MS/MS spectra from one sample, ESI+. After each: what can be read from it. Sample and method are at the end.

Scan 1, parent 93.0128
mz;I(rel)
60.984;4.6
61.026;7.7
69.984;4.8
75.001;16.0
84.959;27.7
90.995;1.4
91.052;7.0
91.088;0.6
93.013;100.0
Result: Tentative composition CH5N2OS+. A better scan would help confirm this. Retention 8.8 min.

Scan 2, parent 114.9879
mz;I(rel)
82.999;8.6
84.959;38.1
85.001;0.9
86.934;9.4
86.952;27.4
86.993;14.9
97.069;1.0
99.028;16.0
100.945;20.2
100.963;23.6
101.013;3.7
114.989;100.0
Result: Reads as inorganic or metal-containing ion. (p = 0.80). Retention 8.9 min.

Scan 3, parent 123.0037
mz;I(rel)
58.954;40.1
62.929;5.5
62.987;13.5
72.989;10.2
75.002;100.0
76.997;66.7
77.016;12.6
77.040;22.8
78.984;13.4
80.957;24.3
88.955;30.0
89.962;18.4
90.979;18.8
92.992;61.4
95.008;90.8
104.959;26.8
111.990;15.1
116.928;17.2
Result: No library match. No formula scored well. Losses from the precursor: CO to 95.008, CH2O to 92.992, C3H6 to 80.957, CH2O2 to 76.997. Retention 8.9 min.

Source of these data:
MS platform: 6545 Q-TOF LC/MS
Study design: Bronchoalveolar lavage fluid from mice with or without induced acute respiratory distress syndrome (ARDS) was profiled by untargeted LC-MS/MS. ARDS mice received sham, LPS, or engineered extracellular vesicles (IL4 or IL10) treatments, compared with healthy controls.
Run type: blank
Study: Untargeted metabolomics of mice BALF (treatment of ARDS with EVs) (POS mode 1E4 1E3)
